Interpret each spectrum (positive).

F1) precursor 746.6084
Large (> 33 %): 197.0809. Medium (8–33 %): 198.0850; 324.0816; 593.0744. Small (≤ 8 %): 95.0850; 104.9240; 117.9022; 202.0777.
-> C49H80NO4+; most likely C49H76O4 as [M+NH4]+. No structure assigned. RT 14.6 min.
Annotated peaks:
m/z 95.0850 C7H11+
m/z 197.0809 C10H13O4+
Structure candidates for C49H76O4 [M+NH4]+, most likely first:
0.42 ubiquinol-8, COc1c(O)c(C)c(CC=C(C)CCC=C(C)CCC=C(C)CCC=C(C)CCC=C(C)CCC=C(C)CCC=C(C)CCC=C(C)C)c(O)c1OC
0.58 not listed

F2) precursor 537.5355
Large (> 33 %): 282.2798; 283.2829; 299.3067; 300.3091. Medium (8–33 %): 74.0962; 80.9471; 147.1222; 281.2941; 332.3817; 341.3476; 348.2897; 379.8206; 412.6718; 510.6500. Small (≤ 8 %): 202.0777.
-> The ion is C34H69N2O2+. This scan alone may not settle the call. Much of the strong signal is not assigned to this ion. RT 14.6 min.

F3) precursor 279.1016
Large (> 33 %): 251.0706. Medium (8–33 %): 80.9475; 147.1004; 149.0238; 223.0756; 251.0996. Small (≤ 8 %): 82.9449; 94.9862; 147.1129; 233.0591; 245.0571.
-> Ion formula probably C18H15O3+. RT 14.7 min.
Annotated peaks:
m/z 149.0238 C8H5O3+
m/z 223.0756 C15H11O2+ (C3H4O lost)
m/z 233.0591 C16H9O2+ (C2H6O lost)
m/z 251.0706 C16H11O3+ (C2H4 lost)

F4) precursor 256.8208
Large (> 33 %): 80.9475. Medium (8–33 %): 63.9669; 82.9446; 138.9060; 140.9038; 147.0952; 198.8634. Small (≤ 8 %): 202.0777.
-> Likely inorganic or metal-containing ion. RT 14.8 min.

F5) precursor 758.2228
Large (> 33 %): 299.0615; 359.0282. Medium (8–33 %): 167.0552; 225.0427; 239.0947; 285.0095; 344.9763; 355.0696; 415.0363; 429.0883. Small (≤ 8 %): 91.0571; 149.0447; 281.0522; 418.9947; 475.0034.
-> Likely siloxane background ion. RT 14.9 min.

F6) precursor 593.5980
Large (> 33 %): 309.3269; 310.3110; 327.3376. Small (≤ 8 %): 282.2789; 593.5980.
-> The ion is C38H77N2O2+. RT 15.0 min.

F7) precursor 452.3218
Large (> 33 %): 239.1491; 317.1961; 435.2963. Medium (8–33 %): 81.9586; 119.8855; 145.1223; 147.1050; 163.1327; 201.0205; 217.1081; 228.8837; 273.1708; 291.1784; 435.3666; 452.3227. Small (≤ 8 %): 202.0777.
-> Ion formula probably C22H46NO8+. RT 15.1 min.

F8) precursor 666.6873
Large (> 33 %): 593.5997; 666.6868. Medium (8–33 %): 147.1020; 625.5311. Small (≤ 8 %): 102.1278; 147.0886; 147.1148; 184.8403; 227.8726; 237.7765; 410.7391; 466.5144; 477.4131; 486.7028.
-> Likely inorganic or metal-containing ion. RT 15.2 min.

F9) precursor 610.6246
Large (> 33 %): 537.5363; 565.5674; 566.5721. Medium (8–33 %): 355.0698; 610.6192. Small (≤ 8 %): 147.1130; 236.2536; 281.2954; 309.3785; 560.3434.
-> Likely inorganic or metal-containing ion. RT 15.2 min.

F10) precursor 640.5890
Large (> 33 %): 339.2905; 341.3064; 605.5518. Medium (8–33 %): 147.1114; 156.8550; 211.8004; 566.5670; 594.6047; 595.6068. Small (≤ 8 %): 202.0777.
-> The ion is C39H78NO5+. RT 15.2 min.

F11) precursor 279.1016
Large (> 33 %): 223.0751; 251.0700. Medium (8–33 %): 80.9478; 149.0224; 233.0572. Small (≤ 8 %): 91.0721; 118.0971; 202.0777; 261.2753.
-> Ion formula probably C18H15O3+. RT 15.2 min.
Annotated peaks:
m/z 149.0224 C8H5O3+
m/z 223.0751 C15H11O2+ (C3H4O lost)
m/z 251.0700 C16H11O3+ (C2H4 lost)

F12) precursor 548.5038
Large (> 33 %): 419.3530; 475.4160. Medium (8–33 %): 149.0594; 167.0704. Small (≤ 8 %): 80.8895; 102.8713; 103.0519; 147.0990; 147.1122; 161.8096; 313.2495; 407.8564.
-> The ion is C35H66NO3+. RT 15.2 min.

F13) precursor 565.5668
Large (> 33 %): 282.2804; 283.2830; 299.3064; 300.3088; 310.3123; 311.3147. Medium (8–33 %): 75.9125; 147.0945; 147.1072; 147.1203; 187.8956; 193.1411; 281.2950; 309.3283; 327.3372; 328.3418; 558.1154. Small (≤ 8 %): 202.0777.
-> The ion is C36H73N2O2+. This scan alone may not settle the call. RT 15.2 min.

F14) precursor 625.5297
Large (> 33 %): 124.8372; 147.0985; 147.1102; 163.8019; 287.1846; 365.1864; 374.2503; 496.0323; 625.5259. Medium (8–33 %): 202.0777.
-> Ion formula probably C36H75NaO4P+. This ion alone may not settle the call. Much of the strong signal is not assigned to this ion. RT 15.3 min.

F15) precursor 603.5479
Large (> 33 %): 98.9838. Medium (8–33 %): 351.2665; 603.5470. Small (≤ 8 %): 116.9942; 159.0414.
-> Ion formula probably C36H76O4P+. Class: Organic phosphoric acids and derivatives. RT 15.4 min.
Annotated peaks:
m/z 98.9838 H4O4P+
m/z 603.5470 precursor
Structure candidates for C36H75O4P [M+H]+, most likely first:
0.37 Distearyl phosphate, CCCCCCCCCCCCCCCCCCOP(=O)(O)OCCCCCCCCCCCCCCCCCC
0.03 tris(5-propan-2-ylnonan-5-yl) phosphate, CCCCC(CCCC)(OP(=O)(OC(CCCC)(CCCC)C(C)C)OC(CCCC)(CCCC)C(C)C)C(C)C
0.03 tris(5-propylnonan-5-yl) phosphate, CCCCC(CCC)(CCCC)OP(=O)(OC(CCC)(CCCC)CCCC)OC(CCC)(CCCC)CCCC
0.03 tridodecyl phosphate, CCCCCCCCCCCCOP(=O)(OCCCCCCCCCCCC)OCCCCCCCCCCCC
0.54 not listed

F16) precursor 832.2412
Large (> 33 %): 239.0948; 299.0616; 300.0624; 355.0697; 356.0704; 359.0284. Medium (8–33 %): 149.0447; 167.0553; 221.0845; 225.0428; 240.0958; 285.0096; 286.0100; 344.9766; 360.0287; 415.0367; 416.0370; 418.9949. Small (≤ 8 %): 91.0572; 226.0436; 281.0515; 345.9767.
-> Likely siloxane background ion. RT 15.6 min.

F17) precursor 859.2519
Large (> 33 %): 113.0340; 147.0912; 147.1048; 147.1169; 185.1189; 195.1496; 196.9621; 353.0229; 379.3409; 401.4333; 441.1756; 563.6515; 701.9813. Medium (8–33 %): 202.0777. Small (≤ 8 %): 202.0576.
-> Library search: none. No formula scored well. By mass alone: 147.1169 C11H15+, 147.0912 C9H11N2+, 113.0340 C4H5N2O2+. RT 15.7 min.

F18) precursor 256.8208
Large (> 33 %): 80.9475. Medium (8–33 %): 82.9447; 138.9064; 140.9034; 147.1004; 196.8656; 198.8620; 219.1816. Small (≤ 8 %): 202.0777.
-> Likely inorganic or metal-containing ion. RT 15.7 min.

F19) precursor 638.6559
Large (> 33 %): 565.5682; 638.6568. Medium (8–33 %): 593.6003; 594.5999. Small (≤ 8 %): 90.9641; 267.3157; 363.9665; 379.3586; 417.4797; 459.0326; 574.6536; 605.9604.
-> Likely inorganic or metal-containing ion. RT 15.8 min.

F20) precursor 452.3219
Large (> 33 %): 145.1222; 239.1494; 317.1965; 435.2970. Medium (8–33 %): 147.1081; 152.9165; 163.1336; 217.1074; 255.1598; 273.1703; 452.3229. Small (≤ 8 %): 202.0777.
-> Ion formula probably C22H46NO8+. RT 15.8 min.

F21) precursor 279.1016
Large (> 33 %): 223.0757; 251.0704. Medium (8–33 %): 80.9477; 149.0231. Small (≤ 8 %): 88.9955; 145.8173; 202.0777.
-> Ion formula probably C18H15O3+. RT 15.8 min.
Annotated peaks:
m/z 149.0231 C8H5O3+
m/z 223.0757 C15H11O2+ (C3H4O lost)
m/z 251.0704 C16H11O3+ (C2H4 lost)

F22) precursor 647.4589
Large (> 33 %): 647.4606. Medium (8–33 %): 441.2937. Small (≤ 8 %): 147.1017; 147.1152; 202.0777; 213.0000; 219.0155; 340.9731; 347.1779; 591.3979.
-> Ion formula probably C42H64O3P+. This spectrum alone may not be enough to confirm it. RT 15.9 min.

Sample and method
Mass spectrometer: Orbitrap ID-X
Preparation in this study: Reverse phase Acquity HSS T3 column (2.1x150 mm, 1.8 um), ACN/water and IPA/ACN with ammonium formate and formic acid, 23 min gradient; Orbitrap ID-X, positive mode, MSn with ion trap MS3.
Method: reverse phase, positive mode, MS/MS without DDA, Orbitrap ID-X
Run type: pooled QC
Title: Komagataella phaffii lipids RP IDX
